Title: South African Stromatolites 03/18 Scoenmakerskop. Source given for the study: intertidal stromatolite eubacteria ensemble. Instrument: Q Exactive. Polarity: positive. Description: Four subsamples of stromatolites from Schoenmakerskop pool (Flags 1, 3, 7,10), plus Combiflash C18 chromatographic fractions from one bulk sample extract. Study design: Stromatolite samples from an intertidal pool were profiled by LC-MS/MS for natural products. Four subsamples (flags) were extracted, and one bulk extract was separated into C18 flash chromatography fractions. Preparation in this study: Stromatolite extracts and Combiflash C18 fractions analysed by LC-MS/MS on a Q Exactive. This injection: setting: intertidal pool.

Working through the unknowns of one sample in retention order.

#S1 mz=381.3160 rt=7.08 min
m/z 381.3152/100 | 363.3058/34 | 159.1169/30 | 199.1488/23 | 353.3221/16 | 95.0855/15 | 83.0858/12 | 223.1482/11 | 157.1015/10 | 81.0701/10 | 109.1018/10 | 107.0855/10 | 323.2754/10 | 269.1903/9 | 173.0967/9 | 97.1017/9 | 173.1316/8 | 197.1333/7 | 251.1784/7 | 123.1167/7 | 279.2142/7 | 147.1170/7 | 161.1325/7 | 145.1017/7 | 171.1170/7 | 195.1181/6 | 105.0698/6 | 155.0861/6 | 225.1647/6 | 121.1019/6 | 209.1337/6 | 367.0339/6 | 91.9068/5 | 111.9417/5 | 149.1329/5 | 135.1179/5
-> C27H41O+; most likely C27H44O3 as [M+H-2H2O]+. No structure assigned. Class: Steroids and steroid derivatives. Confidence 0.73.
Fragment ions: m/z 81.0701 C6H9+; m/z 83.0858 C6H11+; m/z 95.0855 C7H11+; m/z 97.1017 C7H13+; m/z 105.0698 C8H9+; m/z 107.0855 C8H11+; m/z 109.1018 C8H13+; m/z 121.1019 C9H13+; m/z 123.1167 C9H15+; m/z 135.1179 C10H15+; m/z 145.1017 C11H13+; m/z 147.1170 C11H15+; m/z 149.1329 C11H17+; m/z 155.0861 C12H11+; m/z 157.1015 C12H13+; m/z 159.1169 C12H15+; m/z 161.1325 C12H17+; m/z 171.1170 C13H15+; m/z 173.0967 C12H13O+; m/z 197.1333 C15H17+; m/z 199.1488 C15H19+; m/z 209.1337 C16H17+; m/z 223.1482 C17H19+; m/z 225.1647 C17H21+; m/z 269.1903 C19H25O+; m/z 363.3058 C27H39+ (loss of H2O); m/z 381.3152 C27H41O+ precursor

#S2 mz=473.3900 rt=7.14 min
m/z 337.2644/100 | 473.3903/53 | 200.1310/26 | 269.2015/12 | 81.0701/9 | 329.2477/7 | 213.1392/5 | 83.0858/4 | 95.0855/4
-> Formula candidates: C33H49N2+ (81% of fragment height). If C33H49N2+: main product ions: 337.2644 C23H33N2+, 269.2015 C18H25N2+, 213.1392 C14H17N2+, 81.0701 C6H9+. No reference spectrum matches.

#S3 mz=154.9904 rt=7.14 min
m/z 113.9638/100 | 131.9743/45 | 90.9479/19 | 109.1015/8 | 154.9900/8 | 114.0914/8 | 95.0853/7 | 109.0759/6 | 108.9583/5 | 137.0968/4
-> Likely iron adduct ion: FeC4H7N2O+. Confidence 0.92.

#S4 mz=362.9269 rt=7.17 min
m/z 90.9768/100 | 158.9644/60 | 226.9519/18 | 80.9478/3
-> Reads as inorganic or metal-containing ion. Confidence 0.80.

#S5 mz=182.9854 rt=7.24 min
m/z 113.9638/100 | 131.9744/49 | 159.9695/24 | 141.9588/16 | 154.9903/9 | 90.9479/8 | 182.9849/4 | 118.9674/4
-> Reads as inorganic or metal-containing ion. Confidence 0.80.

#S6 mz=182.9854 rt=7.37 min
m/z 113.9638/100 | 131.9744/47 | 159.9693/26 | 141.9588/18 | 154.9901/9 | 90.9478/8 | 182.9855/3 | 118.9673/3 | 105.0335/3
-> Reads as inorganic or metal-containing ion. Confidence 0.80.

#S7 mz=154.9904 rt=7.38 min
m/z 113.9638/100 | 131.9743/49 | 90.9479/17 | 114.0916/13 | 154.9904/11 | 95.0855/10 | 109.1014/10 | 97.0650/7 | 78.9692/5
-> Likely iron adduct ion: FeC4H7N2O+. Confidence 0.92.

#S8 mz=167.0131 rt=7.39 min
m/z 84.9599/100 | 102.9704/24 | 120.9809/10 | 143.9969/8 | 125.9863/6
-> Reads as inorganic or metal-containing ion. Confidence 0.80.

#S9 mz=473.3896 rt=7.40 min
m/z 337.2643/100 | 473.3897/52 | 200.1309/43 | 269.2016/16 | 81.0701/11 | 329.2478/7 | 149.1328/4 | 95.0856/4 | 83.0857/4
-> Formula candidates: C33H49N2+ (74% of fragment height). If C33H49N2+: assigned ions: 337.2643 C23H33N2+, 269.2016 C18H25N2+, 149.1328 C11H17+, 95.0856 C7H11+, 81.0701 C6H9+. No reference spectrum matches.

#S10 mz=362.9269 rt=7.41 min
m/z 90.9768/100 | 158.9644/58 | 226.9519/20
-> Reads as inorganic or metal-containing ion. Confidence 0.80.

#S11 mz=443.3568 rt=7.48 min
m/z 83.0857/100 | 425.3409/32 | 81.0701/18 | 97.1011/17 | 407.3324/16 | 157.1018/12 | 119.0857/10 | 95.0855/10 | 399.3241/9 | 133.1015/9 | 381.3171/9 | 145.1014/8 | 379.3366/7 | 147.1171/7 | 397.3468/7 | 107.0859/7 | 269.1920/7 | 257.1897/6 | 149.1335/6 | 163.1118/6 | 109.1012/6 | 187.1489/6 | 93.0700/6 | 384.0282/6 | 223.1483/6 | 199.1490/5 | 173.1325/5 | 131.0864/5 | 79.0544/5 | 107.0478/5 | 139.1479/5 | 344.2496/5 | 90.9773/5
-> Low-mass fragments fit 163.1118 C11H15O+, 157.1018 C12H13+, 147.1171 C11H15+, 145.1014 C11H13+, 133.1015 C10H13+, 119.0857 C9H11+, 109.1012 C8H13+, 107.0859 C8H11+, 97.1011 C7H13+, 95.0855 C7H11+, 93.0700 C7H9+, 83.0857 C6H11+, 81.0701 C6H9+. No confident formula. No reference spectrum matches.

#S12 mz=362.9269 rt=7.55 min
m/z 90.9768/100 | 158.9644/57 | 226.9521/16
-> Likely salt cluster ion: C5H5O10Na6+. Confidence 0.94.

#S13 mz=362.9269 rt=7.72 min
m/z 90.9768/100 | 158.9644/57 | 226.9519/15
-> Likely salt cluster ion: C5H5O10Na6+. Confidence 0.94.

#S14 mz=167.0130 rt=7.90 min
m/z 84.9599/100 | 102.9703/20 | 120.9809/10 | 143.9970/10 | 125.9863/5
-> Reads as inorganic or metal-containing ion. Confidence 0.80.

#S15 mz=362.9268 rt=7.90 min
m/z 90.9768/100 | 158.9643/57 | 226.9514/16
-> Likely salt cluster ion: C5H5O10Na6+. Confidence 0.94.

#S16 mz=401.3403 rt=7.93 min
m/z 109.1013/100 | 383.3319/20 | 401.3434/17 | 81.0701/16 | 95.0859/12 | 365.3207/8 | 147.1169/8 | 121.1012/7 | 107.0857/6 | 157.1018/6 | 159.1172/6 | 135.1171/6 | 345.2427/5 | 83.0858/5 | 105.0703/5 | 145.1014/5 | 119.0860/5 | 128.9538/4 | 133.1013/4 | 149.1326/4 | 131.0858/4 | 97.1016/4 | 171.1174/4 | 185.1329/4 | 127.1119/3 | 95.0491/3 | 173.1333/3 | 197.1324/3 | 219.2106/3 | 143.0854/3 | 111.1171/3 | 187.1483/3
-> Best ion formula, uncertain: C27H45O2+. A better scan would help confirm this. Confidence 0.58.
Possible structures for C27H44O2 [M+H]+ (probability): alfacalcidol, C=C1C(=CC=C2CCCC3(C)C2CCC3C(C)CCCC(C)C)CC(O)CC1O 6%; 5alpha-Cholestane-3,6-dione, CC(C)CCCC(C)C1CCC2C3CC(=O)C4CC(=O)CCC4(C)C3CCC12C 5%; CC(C)CCCC(C)C1CCC2C3C(=O)C4OC45CCCCC5(C)C3CCC12C 3%; CC(C)CCCC(C)C1CCC2C3CCC45OC4C(=O)CCC5(C)C3CCC12C 3%; something else 83%
Fragment ions: m/z 81.0701 C6H9+; m/z 83.0858 C6H11+; m/z 95.0859 C7H11+; m/z 105.0703 C8H9+; m/z 107.0857 C8H11+; m/z 109.1013 C8H13+; m/z 119.0860 C9H11+; m/z 121.1012 C9H13+; m/z 133.1013 C10H13+; m/z 135.1171 C10H15+; m/z 145.1014 C11H13+; m/z 147.1169 C11H15+; m/z 149.1326 C11H17+; m/z 157.1018 C12H13+; m/z 159.1172 C12H15+; m/z 365.3207 C27H41+ (loss of 2 H2O); m/z 383.3319 C27H43O+ (loss of H2O); m/z 401.3434 C27H45O2+ precursor
